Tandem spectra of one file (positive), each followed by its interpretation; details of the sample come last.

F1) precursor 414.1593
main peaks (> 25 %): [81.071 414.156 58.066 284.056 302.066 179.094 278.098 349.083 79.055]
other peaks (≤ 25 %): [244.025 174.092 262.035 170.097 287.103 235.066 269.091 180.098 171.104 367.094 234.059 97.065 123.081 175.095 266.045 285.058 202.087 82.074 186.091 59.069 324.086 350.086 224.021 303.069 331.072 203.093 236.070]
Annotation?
Small ions: 97.065 C6H9O+, 81.071 C6H9+, 79.055 C6H7+, 58.066 C3H8N+. RT = 19.3 min

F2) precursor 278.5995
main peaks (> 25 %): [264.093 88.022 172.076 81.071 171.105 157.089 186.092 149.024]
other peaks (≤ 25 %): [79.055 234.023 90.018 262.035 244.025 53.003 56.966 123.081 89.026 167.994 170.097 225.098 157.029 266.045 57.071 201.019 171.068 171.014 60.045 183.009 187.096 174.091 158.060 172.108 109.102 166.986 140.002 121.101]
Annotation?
Small ions: 60.045 C2H6NO+, 57.071 C4H9+. RT = 19.3 min

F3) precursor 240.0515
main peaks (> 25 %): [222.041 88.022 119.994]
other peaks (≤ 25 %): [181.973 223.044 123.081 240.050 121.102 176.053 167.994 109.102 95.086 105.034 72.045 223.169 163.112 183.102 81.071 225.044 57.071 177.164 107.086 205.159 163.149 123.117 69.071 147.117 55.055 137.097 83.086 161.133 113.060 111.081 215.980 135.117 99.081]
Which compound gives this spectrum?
Ion formula probably C11H14NOS2+. RT = 19.3 min.
Possible structures for C11H13NOS2 [M+H]+ (probability): phenacyl N,N-dimethylcarbamodithioate, CN(C)C(=S)SCC(=O)c1ccccc1 (19%); 3-ethyl-4-hydroxy-4-phenyl-1,3-thiazolidine-2-thione, CCN1C(=S)SCC1(O)c1ccccc1 (9%); none of these (72%)
Peaks: 88.022 C3H6NS+; 119.994 C3H6NS2+; 121.102 C9H13+; 123.081 C8H11O+; 167.994 C7H6NS2+ loss of C4H8O; 176.053 C10H10NS+ loss of CH4OS; 181.973 C7H4NOS2+ loss of C4H10; 222.041 C11H12NS2+ loss of H2O; 240.050 precursor

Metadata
Source given for the study: environmental samples
Material: fracking fluid
Method: amino acid targeted analysis
Title: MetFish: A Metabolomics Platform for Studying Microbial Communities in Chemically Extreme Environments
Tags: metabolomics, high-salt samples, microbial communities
